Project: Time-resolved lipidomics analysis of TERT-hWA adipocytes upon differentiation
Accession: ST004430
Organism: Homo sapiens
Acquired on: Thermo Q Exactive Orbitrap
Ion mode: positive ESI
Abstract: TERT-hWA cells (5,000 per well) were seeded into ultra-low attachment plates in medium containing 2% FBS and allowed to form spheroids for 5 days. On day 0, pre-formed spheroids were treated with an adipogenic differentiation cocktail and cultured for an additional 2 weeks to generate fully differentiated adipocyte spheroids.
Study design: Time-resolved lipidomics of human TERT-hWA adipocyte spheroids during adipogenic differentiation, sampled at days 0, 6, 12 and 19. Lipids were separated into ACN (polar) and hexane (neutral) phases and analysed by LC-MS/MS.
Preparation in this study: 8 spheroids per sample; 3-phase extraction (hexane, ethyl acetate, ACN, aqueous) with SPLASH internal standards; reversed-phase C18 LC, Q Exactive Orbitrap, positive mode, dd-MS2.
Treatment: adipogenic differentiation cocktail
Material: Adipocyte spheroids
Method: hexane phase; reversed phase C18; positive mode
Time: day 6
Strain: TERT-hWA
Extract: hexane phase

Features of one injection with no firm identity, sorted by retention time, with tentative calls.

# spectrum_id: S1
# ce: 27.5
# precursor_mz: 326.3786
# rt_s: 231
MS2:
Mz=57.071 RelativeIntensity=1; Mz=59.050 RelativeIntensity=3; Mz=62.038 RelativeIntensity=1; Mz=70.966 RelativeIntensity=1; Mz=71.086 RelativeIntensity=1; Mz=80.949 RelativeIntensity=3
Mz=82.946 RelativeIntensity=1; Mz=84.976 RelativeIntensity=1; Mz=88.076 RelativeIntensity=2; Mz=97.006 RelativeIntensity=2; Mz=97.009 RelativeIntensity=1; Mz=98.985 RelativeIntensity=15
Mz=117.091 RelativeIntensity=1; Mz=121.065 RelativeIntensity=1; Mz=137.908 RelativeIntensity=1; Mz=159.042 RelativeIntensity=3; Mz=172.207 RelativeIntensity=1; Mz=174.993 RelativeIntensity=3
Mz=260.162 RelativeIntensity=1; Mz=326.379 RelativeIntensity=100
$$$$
Best ion formula, uncertain: C22H48N+. This spectrum alone may not be enough to confirm it.

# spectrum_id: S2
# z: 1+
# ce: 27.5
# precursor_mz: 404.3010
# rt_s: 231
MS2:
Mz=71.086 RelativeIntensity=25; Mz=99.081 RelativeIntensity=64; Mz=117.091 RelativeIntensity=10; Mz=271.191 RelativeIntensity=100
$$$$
Fragments: 271.191 C15H27O4+, 117.091 C6H13O2+, 99.081 C6H11O+, 71.086 C5H11+. Tentatively Tricaproin (C6:0), CCCCCC(=O)OCC(COC(=O)CCCCC)OC(=O)CCCCC (C21H38O6, [M+NH4]+).
Structure candidates for C21H38O6 [M+NH4]+, most likely first: Tricaproin (C6:0), CCCCCC(=O)OCC(COC(=O)CCCCC)OC(=O)CCCCC 0.62 | not listed 0.38

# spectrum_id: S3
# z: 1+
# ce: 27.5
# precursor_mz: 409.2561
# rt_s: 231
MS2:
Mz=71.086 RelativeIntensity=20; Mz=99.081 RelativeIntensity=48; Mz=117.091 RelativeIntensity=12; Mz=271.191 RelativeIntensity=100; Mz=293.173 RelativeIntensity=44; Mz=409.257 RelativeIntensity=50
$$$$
Peaks explained: 293.173 C15H26NaO4+, 271.191 C15H27O4+, 117.091 C6H13O2+, 99.081 C6H11O+, 71.086 C5H11+. [M+Na]+ of C21H38O6, probably Tricaproin (C6:0), CCCCCC(=O)OCC(COC(=O)CCCCC)OC(=O)CCCCC.
Structure candidates for C21H38O6 [M+Na]+, most likely first: Tricaproin (C6:0), CCCCCC(=O)OCC(COC(=O)CCCCC)OC(=O)CCCCC 0.71 | 2,3-bis(2-methylpentanoyloxy)propyl 2-methylpentanoate, CCCC(C)C(=O)OCC(COC(=O)C(C)CCC)OC(=O)C(C)CCC 0.04 | 2,3-bis(2-ethylbutanoyloxy)propyl 2-ethylbutanoate, CCC(CC)C(=O)OCC(COC(=O)C(CC)CC)OC(=O)C(CC)CC 0.04 | not listed 0.21

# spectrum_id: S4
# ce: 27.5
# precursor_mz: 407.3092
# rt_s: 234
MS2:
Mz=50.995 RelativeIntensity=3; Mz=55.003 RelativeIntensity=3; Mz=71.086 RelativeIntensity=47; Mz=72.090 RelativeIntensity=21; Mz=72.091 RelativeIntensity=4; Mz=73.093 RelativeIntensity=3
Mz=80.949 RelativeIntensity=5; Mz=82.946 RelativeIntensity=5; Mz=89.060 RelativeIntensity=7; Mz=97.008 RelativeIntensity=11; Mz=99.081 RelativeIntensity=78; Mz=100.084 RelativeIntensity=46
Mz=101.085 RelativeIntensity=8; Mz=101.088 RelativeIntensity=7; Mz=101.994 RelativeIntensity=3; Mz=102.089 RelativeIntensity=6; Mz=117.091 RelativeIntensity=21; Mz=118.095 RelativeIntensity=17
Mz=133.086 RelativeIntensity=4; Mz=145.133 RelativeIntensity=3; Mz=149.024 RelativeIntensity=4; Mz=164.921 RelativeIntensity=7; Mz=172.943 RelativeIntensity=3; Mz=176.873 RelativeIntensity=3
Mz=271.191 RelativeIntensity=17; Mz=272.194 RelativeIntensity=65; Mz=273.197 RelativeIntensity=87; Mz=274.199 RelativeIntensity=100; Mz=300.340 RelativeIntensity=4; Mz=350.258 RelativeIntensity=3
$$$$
By mass alone: 117.091 C6H13O2+, 99.081 C6H11O+, 89.060 C4H9O2+, 71.086 C5H11+.

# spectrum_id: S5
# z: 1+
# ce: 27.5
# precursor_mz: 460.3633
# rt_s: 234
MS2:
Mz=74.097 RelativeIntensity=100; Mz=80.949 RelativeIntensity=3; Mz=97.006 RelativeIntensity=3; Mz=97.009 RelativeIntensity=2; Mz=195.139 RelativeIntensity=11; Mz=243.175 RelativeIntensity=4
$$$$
By mass alone: 74.097 C4H12N+.

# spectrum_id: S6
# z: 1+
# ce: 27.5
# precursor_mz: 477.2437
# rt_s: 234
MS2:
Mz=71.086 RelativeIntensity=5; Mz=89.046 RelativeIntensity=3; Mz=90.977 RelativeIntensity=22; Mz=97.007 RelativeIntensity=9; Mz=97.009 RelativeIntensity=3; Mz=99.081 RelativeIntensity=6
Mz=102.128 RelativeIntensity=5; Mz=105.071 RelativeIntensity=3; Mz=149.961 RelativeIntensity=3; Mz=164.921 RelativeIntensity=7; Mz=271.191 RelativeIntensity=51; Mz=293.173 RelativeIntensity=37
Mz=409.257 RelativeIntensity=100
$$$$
By mass alone: 99.081 C6H11O+, 71.086 C5H11+.

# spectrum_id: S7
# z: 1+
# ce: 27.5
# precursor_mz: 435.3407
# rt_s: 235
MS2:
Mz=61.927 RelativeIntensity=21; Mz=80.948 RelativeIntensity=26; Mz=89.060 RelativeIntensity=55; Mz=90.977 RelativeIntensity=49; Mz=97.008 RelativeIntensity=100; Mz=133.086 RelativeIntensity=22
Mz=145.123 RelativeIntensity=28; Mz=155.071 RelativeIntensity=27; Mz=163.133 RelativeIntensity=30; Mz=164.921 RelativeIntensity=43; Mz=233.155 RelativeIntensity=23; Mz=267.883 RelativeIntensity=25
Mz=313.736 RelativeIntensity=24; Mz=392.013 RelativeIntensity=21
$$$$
By mass alone: 163.133 C8H19O3+, 155.071 C8H11O3+, 145.123 C8H17O2+, 133.086 C6H13O3+, 89.060 C4H9O2+. Often a marker: 133.086 (polyethylene glycol unit), 89.060 (polyethylene glycol unit); isomers are possible.

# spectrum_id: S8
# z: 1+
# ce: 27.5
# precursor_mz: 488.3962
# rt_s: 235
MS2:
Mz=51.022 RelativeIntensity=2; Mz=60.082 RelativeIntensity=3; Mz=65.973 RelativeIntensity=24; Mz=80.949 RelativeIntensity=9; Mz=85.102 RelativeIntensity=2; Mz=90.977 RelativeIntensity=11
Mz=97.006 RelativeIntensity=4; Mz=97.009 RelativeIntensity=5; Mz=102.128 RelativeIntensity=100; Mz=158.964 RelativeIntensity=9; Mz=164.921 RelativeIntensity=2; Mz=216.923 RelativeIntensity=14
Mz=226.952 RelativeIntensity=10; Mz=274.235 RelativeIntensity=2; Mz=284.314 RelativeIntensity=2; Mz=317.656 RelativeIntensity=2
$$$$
By mass alone: 102.128 C6H16N+. Tentative formulas, best first: C27H54NO6+ (22% of fragment height).
